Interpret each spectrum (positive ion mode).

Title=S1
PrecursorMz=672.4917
1) 211.2035 [2]
2) 229.2149 [1]
3) 285.2421 [46] = C17H33O3+
4) 311.2573 [5] = C19H35O3+
5) 337.2721 [1]
6) 362.2399 [4]
7) 388.2614 [25] = C20H39NO4P+
8) 408.2498 [3] = C19H39NO6P+
9) 531.4799 [15] = C35H63O3+
10) 654.4836 [2] = C37H69NO6P+ (H2O lost)
11) 672.4946 [100] = C37H71NO7P+ precursor
Interpretation: Tentatively the lipid PE O-32:3 (C37H70NO7P, [M+H]+). Elutes at 6.1 min.

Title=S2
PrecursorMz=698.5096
1) 309.2418 [6] = C19H33O3+
2) 311.2578 [56] = C19H35O3+
3) 337.2714 [3]
4) 388.2611 [28] = C20H39NO4P+
5) 390.2752 [2]
6) 434.2642 [4] = C21H41NO6P+
7) 557.4897 [21] = C37H65O3+
8) 680.4912 [2]
9) 698.5107 [100] = C39H73NO7P+ precursor
Interpretation: Tentatively the lipid PE O-34:4 (C39H72NO7P, [M+H]+). Elutes at 6.3 min.

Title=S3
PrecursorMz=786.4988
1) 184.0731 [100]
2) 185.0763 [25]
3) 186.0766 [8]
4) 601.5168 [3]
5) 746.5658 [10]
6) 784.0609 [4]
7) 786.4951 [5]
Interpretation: Ion formula probably C43H74NNaO8P+. Class: Glycerophospholipids. A better scan would help confirm this. Elutes at 6.3 min.

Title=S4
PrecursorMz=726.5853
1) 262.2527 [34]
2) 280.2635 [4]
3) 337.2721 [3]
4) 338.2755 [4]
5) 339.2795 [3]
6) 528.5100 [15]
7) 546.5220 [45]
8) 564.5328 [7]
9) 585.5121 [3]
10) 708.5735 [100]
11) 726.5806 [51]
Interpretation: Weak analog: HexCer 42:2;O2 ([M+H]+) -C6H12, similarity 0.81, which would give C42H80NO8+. Elutes at 6.4 min.

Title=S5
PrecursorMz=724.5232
1) 335.2595 [1]
2) 337.2737 [22] = C21H37O3+
3) 339.2888 [41] = C21H39O3+
4) 386.2447 [19] = C20H37NO4P+
5) 388.2606 [10] = C20H39NO4P+
6) 460.2810 [2] = C23H43NO6P+
7) 462.2972 [3] = C23H45NO6P+
8) 583.5070 [23] = C39H67O3+
9) 706.5126 [2] = C41H73NO6P+ (H2O lost)
10) 724.5257 [100] = C41H75NO7P+ precursor
Interpretation: Tentatively the lipid PE O-36:5 (C41H74NO7P, [M+H]+). Elutes at 6.4 min.

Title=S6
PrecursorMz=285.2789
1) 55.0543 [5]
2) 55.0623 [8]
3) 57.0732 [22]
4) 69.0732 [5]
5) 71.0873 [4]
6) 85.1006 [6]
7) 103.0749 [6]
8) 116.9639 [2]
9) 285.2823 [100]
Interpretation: By mass alone: 85.1006 C6H13+, 55.0543 C4H7+. Elutes at 6.6 min.

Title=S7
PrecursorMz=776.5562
1) 339.2912 [2]
2) 340.2939 [1]
3) 387.2903 [14] = C25H39O3+
4) 388.2604 [8] = C20H39NO4P+
5) 389.3056 [20] = C25H41O3+
6) 390.2766 [5]
7) 512.3143 [2]
8) 577.5192 [2]
9) 591.5358 [2] = C38H71O4+
10) 635.5386 [45]
11) 776.5580 [100] = C45H79NO7P+ precursor
Interpretation: The ion is C45H79NO7P+. Elutes at 6.8 min.

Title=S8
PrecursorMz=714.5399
1) 278.2835 [3]
2) 325.2748 [42] = C20H37O3+
3) 339.2906 [91] = C21H39O3+
4) 376.2619 [43]
5) 390.2776 [22]
6) 448.2823 [3]
7) 462.2979 [7] = C23H45NO6P+
8) 573.5245 [41] = C38H69O3+
9) 696.5303 [4] = C40H75NO6P+ (H2O lost)
10) 714.5416 [100] = C40H77NO7P+ precursor
Interpretation: Ion formula probably C40H77NO7P+. Elutes at 7.0 min.

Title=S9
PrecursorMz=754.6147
1) 262.2538 [34] = C18H32N+
2) 280.2641 [4]
3) 556.5459 [17] = C38H70NO+
4) 574.5558 [52] = C38H72NO2+
5) 592.5649 [6] = C38H74NO3+
6) 736.6080 [100] = C44H82NO7+ (H2O lost)
7) 754.6170 [33] = C44H84NO8+ precursor
Interpretation: Tentatively the lipid HexCer 38:2;O2 (C44H83NO8, [M+H]+). Elutes at 7.0 min.

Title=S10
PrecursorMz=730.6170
1) 266.2841 [4]
2) 284.2952 [12] = C18H38NO+
3) 302.3057 [4]
4) 532.5438 [4] = C36H70NO+
5) 550.5549 [71] = C36H72NO2+
6) 568.5649 [100] = C36H74NO3+
7) 730.6155 [41] = C42H84NO8+ precursor
Interpretation: Probably HexCer 36:0;O2, C42H83NO8, as [M+H]+. Elutes at 7.0 min.

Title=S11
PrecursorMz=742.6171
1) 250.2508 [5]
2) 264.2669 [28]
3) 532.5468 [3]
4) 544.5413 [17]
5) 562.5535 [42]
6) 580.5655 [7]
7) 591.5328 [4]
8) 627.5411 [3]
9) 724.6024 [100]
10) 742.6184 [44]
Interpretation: The ion is C43H84NO8+. Elutes at 7.2 min.

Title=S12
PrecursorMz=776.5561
1) 294.3147 [2]
2) 307.2981 [2] = C21H39O+
3) 385.2734 [53]
4) 392.2917 [24] = C20H43NO4P+
5) 508.2815 [4] = C27H43NO6P+
6) 635.5367 [16]
7) 758.5439 [2] = C45H77NO6P+ (H2O lost)
8) 776.5562 [100] = C45H79NO7P+ precursor
Interpretation: Tentatively the lipid PE O-40:7 (C45H78NO7P, [M+H]+). Elutes at 7.2 min.

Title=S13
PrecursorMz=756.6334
1) 252.2689 [5] = C17H34N+
2) 264.2687 [29] = C18H34N+
3) 282.2798 [6] = C18H36NO+
4) 546.5594 [5] = C37H72NO+
5) 558.5591 [27] = C38H72NO+
6) 560.5746 [5] = C38H74NO+
7) 576.5687 [71] = C38H74NO2+
8) 594.5798 [11] = C38H76NO3+
9) 738.6191 [100]
10) 756.6292 [26] = C44H86NO8+ precursor
Interpretation: The ion is C44H86NO8+. Elutes at 7.4 min.

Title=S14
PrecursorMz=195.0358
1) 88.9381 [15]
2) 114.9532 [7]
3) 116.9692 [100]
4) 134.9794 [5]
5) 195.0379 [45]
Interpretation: Likely inorganic or metal-containing ion. Elutes at 7.5 min.

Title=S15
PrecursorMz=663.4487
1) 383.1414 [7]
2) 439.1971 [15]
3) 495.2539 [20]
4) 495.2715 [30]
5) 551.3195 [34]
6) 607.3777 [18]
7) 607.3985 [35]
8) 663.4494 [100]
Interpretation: The ion is C42H64O4P+. A better scan would help confirm this. Much of the strong signal is not assigned to this ion. Elutes at 7.7 min.

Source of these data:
Organism: Mus musculus
Method: positive ion mode
Material: Sciatic Nerve
Genotype: db/m control
Health: control
Project: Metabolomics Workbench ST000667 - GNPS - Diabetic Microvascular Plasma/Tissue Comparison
